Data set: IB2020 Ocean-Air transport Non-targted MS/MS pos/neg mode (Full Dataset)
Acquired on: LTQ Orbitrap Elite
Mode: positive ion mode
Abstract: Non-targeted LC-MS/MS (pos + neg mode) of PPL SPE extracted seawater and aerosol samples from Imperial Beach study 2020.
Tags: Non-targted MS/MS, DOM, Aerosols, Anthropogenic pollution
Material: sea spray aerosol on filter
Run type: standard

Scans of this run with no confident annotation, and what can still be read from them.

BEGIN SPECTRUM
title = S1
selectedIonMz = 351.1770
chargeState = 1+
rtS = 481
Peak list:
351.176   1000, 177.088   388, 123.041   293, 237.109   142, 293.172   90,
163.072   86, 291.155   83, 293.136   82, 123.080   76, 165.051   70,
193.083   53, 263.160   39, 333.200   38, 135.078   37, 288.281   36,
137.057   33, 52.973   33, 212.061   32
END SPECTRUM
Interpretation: Best ion formula, uncertain: C17H28NaO6+.
Peak assignments: 351.176: precursor; 293.172: C15H26NaO4+ (C2H2O2 lost); 293.136: C14H22NaO5+ (C3H6O lost); 291.155: C15H24NaO4+ (C2H4O2 lost); 263.160: C14H24NaO3+ (C3H4O3 lost); 237.109: C11H18NaO4+ (C6H10O2 lost); 193.083: C9H14NaO3+ (C8H14O3 lost); 177.088: C9H14NaO2+ (C8H14O4 lost); 165.051: C7H10NaO3+ (C10H18O3 lost); 163.072: C8H12NaO2+ (C9H16O4 lost); 137.057: C6H10NaO2+; 135.078: C7H12NaO+; 123.080: C8H11O+; 123.041: C5H8NaO2+

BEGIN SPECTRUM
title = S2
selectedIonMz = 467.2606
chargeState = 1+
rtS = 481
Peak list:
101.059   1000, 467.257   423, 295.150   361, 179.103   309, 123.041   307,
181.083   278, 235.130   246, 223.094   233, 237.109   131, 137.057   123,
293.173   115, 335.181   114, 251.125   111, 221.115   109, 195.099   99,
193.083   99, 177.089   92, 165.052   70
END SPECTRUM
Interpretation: Likely formula C23H40O8 ([M+Na]+, ion C23H40NaO8+).
Peak assignments: 467.257: precursor; 335.181: C17H28NaO5+ (C6H12O3 lost); 295.150: C14H24NaO5+ (C9H16O3 lost); 293.173: C17H25O4+ (C6H15NaO4 lost); 251.125: C12H20NaO4+; 237.109: C11H18NaO4+; 235.130: C12H20NaO3+; 223.094: C10H16NaO4+; 221.115: C11H18NaO3+; 195.099: C9H16NaO3+; 193.083: C9H14NaO3+; 181.083: C8H14NaO3+; 179.103: C9H16NaO2+; 165.052: C7H10NaO3+; 137.057: C6H10NaO2+; 123.041: C5H8NaO2+; 101.059: C5H9O2+

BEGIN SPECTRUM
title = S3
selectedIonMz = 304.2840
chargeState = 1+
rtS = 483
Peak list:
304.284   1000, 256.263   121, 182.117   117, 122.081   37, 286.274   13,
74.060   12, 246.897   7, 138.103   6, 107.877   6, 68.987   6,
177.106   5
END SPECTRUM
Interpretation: Best ion formula, uncertain: C17H38NO3+. This scan alone may not settle the call.
Peak assignments: 304.284: precursor; 256.263: C16H34NO+ (CH4O2 lost); 122.081: C4H12NO3+ (C13H26 lost); 74.060: C3H8NO+

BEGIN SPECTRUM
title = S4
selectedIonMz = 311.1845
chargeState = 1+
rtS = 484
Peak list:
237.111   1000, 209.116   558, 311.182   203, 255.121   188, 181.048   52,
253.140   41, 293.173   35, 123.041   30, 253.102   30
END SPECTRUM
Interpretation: Likely formula C17H26O5 ([M+H]+, ion C17H27O5+).
Peak assignments: 311.182: precursor; 255.121: C13H19O5+ (C4H8 lost); 237.111: C13H17O4+ (C4H10O lost); 209.116: C12H17O3+ (C5H10O2 lost); 181.048: C9H9O4+ (C8H18O lost)

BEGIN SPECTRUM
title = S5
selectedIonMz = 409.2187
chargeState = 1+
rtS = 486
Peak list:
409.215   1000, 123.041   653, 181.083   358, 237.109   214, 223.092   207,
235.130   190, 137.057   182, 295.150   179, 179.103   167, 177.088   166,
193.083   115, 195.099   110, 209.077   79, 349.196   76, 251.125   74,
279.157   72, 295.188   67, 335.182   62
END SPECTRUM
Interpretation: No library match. Tentative formulas, best first: C20H34NaO7+ (87% of fragment height). Losses from the precursor: C2H4O2 to 349.196.

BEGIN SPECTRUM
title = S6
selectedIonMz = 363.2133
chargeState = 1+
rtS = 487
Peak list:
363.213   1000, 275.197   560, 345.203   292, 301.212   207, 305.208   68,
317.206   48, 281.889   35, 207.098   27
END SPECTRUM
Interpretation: Likely formula C19H32O5 ([M+Na]+, ion C19H32NaO5+).
Peak assignments: 363.213: precursor; 345.203: C19H30NaO4+ (H2O lost); 305.208: C17H30NaO3+ (C2H2O2 lost); 301.212: C18H30NaO2+ (CH2O3 lost); 275.197: C16H28NaO2+ (C3H4O3 lost); 207.098: C10H16NaO3+ (C9H16O2 lost)

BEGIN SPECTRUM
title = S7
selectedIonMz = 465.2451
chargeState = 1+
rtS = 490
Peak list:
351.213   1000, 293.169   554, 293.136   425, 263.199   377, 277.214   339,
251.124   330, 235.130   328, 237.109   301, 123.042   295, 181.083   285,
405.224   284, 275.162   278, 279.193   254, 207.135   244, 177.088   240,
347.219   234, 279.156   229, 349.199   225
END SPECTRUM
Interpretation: Best ion formula, uncertain: C23H38NaO8+. This scan alone may not settle the call.
Peak assignments: 405.224: C21H34NaO6+ (C2H4O2 lost); 351.213: C18H32NaO5+ (C5H6O3 lost); 349.199: C20H29O5+ (C3H9NaO3 lost); 347.219: C21H31O4+ (C2H7NaO4 lost); 293.136: C16H21O5+ (C7H17NaO3 lost); 279.156: C14H24NaO4+ (C9H14O4 lost); 275.162: C17H23O3+ (C6H15NaO5 lost); 263.199: C17H27O2+; 251.124: C12H20NaO4+; 237.109: C11H18NaO4+; 235.130: C12H20NaO3+; 207.135: C11H20NaO2+; 181.083: C8H14NaO3+; 177.088: C9H14NaO2+; 123.042: C5H8NaO2+

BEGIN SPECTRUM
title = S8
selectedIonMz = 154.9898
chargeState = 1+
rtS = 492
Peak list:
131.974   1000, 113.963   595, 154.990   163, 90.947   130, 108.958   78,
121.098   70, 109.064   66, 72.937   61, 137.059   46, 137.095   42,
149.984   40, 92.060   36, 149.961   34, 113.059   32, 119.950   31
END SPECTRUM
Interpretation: Reads as inorganic or metal-containing ion.

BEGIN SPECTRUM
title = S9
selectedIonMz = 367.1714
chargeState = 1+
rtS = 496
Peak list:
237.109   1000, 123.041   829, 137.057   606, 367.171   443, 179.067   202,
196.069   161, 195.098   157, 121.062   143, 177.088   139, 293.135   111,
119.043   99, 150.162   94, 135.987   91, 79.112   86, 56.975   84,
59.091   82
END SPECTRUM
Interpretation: Best ion formula, uncertain: C17H28NaO7+.
Peak assignments: 367.171: precursor; 293.135: C14H22NaO5+ (C3H6O2 lost); 237.109: C11H18NaO4+ (C6H10O3 lost); 195.098: C9H16NaO3+ (C8H12O4 lost); 179.067: C8H12NaO3+ (C9H16O4 lost); 177.088: C9H14NaO2+ (C8H14O5 lost); 137.057: C6H10NaO2+; 123.041: C5H8NaO2+; 121.062: C6H10NaO+

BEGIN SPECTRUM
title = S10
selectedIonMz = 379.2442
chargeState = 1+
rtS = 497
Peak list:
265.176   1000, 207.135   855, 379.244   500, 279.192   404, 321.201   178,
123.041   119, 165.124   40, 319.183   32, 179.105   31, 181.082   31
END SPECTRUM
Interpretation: Likely formula C20H36O5 ([M+Na]+, ion C20H36NaO5+).
Possible structures for C20H36O5 [M+Na]+ (probability): CCC1OC(=O)C(C)C(O)C(C)C(O)C(C)CC(C)C(=O)CCC1C (34%); CCC1OC(=O)C(C)C(O)C(C)C(O)C(C)CCC(=O)C(C)CC1C (15%); CCC1OC(=O)C(C)C(O)C(C)CC(C)CCC(=O)C(C)C(O)C1C (7%); CCC1OC(=O)C(C)C(O)C(C)CC(C)CC(C)C(=O)CC(O)C1C (5%); other (39%)
Peak assignments: 379.244: precursor; 279.192: C15H28NaO3+ (C5H8O2 lost); 265.176: C14H26NaO3+ (C6H10O2 lost); 207.135: C11H20NaO2+ (C9H16O3 lost); 165.124: C9H18NaO+; 123.041: C5H8NaO2+

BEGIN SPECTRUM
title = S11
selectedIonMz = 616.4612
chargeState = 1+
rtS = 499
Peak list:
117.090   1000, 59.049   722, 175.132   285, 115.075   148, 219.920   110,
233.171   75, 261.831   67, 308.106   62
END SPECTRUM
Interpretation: Likely PPG (10), CC(O)COC(C)COC(C)COC(C)COC(C)COC(C)COC(C)COC(C)COC(C)COC(C)CO (C30H62O11, [M+NH4]+). Class: Organooxygen compounds.
Possible structures for C30H62O11 [M+NH4]+ (probability): PPG (10), CC(O)COC(C)COC(C)COC(C)COC(C)COC(C)COC(C)COC(C)COC(C)COC(C)CO (80%); CC(O)COC(C)COC(C)COC(C)COC(C)COCC(C)OCC(C)OCC(C)OCC(C)OCC(C)O (6%); other (14%)
Peak assignments: 175.132: C9H19O3+; 117.090: C6H13O2+; 115.075: C6H11O2+; 59.049: C3H7O+

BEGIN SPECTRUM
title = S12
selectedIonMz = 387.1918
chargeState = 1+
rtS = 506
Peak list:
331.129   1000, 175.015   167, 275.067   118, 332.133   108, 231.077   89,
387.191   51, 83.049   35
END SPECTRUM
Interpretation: Best ion formula, uncertain: C21H27N2O5+. This scan alone may not settle the call.

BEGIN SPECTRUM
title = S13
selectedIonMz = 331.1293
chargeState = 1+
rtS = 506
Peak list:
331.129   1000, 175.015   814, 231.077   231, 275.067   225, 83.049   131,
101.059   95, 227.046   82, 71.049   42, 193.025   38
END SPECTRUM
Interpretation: Best ion formula, uncertain: C15H24O6P+.
Possible structures for C15H23O6P [M+H]+ (probability): CCCCOP(=O)(OCC1(CO)COC1)Oc1ccccc1 (in silico) (15%); other (85%)
Peak assignments: 331.129: precursor; 275.067: C11H16O6P+ (C4H8 lost); 231.077: C10H16O4P+ (C5H8O2 lost); 227.046: C10H12O4P+ (C5H12O2 lost); 193.025: C6H10O5P+ (C9H14O lost); 175.015: C6H8O4P+ (C9H16O2 lost); 101.059: C5H9O2+; 83.049: C5H7O+; 71.049: C4H7O+

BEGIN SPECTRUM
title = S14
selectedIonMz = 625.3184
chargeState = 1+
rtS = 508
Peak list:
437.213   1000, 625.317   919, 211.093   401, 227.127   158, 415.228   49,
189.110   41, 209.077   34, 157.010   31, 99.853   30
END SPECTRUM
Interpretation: Best ion formula, uncertain: C30H50NaO12+.
Peak assignments: 625.317: precursor; 437.213: C21H34NaO8+ (C9H16O4 lost); 415.228: C19H36NaO8+; 227.127: C12H19O4+; 211.093: C9H16NaO4+

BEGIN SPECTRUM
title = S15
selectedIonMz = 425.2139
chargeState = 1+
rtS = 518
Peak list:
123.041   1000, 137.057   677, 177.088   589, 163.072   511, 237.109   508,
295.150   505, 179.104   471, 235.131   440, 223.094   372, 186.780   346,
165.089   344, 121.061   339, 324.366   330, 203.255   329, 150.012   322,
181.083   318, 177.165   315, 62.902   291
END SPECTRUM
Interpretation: Likely formula C20H34O8 ([M+Na]+, ion C20H34NaO8+). This scan alone may not settle the call.
Peak assignments: 295.150: C14H24NaO5+ (C6H10O3 lost); 237.109: C11H18NaO4+ (C9H16O4 lost); 235.131: C14H19O3+ (C6H15NaO5 lost); 223.094: C10H16NaO4+; 181.083: C8H14NaO3+; 179.104: C9H16NaO2+; 177.088: C9H14NaO2+; 165.089: C8H14NaO2+; 163.072: C8H12NaO2+; 137.057: C6H10NaO2+; 123.041: C5H8NaO2+; 121.061: C6H10NaO+

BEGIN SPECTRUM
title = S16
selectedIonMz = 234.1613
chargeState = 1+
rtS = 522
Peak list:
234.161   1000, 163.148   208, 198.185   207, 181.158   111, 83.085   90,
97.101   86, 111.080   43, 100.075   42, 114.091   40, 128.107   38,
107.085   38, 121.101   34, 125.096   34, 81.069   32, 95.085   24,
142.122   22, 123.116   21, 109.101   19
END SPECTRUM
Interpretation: Best ion formula, uncertain: C12H25ClNO+.
Peak assignments: 234.161: precursor; 198.185: C12H24NO+ (HCl lost); 142.122: C8H16NO+ (C4H9Cl lost); 128.107: C7H14NO+ (C5H11Cl lost); 125.096: C8H13O+ (C4H12ClN lost); 123.116: C9H15+ (C3H10ClNO lost); 121.101: C9H13+ (C3H12ClNO lost); 114.091: C6H12NO+ (C6H13Cl lost); 111.080: C7H11O+ (C5H14ClN lost); 109.101: C8H13+ (C4H12ClNO lost); 107.085: C8H11+ (C4H14ClNO lost); 100.075: C5H10NO+ (C7H15Cl lost); 97.101: C7H13+ (C5H12ClNO lost); 95.085: C7H11+ (C5H14ClNO lost); 83.085: C6H11+ (C6H14ClNO lost); 81.069: C6H9+ (C6H16ClNO lost)

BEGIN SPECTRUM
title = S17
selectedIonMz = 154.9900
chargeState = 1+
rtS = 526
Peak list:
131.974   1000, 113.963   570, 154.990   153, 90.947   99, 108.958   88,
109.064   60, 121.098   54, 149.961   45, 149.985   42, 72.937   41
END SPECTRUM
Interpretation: Reads as inorganic or metal-containing ion.

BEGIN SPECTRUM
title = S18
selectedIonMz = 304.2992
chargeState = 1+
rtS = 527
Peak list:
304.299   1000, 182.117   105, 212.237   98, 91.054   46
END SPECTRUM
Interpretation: Composition C21H38N+; not identified further. Class: Benzene and substituted derivatives.
Peak assignments: 304.299: precursor; 212.237: C14H30N+ (C7H8 lost); 91.054: C7H7+

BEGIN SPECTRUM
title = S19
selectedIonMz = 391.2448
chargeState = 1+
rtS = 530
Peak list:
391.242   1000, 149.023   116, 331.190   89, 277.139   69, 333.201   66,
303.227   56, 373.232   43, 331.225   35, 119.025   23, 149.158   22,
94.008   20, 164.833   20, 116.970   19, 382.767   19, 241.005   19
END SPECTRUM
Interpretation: Likely formula C21H36O5 ([M+Na]+, ion C21H36NaO5+).

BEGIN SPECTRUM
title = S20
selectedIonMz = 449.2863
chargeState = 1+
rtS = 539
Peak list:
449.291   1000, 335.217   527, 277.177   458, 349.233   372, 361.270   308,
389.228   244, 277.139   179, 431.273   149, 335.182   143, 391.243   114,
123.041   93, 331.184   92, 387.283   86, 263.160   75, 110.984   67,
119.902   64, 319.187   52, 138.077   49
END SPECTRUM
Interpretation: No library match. Tentative formulas, best first: C24H42NaO6+ (69% of fragment height); C22H37N6O4+ (75% of fragment height). Low-mass fragments fit 138.077 C5H8N5+.

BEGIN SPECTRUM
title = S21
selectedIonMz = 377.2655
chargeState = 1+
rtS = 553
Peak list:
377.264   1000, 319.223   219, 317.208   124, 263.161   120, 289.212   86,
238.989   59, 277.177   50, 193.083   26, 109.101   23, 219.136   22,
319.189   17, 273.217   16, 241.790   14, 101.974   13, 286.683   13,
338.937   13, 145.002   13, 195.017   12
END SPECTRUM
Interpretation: Likely formula C21H38O4 ([M+Na]+, ion C21H38NaO4+).
Peak assignments: 377.264: precursor; 319.223: C18H32NaO3+ (C3H6O lost); 317.208: C18H30NaO3+ (C3H8O lost); 289.212: C17H30NaO2+ (C4H8O2 lost); 263.161: C14H24NaO3+ (C7H14O lost); 193.083: C9H14NaO3+ (C12H24O lost); 109.101: C8H13+

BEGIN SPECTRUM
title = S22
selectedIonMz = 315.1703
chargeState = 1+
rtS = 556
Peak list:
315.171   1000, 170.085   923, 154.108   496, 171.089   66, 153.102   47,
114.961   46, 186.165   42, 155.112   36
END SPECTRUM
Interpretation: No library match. No formula scored well. Low-mass fragments fit 154.108 C6H12N5+, 153.102 C8H13N2O+.

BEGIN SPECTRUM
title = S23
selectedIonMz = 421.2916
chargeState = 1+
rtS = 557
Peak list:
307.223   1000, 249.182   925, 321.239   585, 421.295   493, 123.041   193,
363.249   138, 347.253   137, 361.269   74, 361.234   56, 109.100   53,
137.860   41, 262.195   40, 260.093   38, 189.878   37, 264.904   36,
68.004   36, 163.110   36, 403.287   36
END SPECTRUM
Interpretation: Likely formula C23H42O5 ([M+Na]+, ion C23H42NaO5+).
Peak assignments: 421.295: precursor; 363.249: C20H36NaO4+ (C3H6O lost); 361.269: C21H38NaO3+ (C2H4O2 lost); 361.234: C20H34NaO4+ (C3H8O lost); 347.253: C20H36NaO3+ (C3H6O2 lost); 321.239: C18H34NaO3+ (C5H8O2 lost); 307.223: C17H32NaO3+ (C6H10O2 lost); 249.182: C14H26NaO2+ (C9H16O3 lost); 123.041: C5H8NaO2+; 109.100: C8H13+

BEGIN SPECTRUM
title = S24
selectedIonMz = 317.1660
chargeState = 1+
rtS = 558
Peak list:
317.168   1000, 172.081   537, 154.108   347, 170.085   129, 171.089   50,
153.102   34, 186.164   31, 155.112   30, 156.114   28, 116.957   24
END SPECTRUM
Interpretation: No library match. No formula scored well. Low-mass fragments fit 154.108 C6H12N5+, 153.102 C8H13N2O+.

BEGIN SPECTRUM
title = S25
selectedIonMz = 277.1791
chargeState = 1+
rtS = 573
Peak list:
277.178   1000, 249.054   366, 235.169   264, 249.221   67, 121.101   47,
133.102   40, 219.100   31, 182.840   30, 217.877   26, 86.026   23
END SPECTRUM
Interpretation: Best ion formula, uncertain: C17H25O3+.
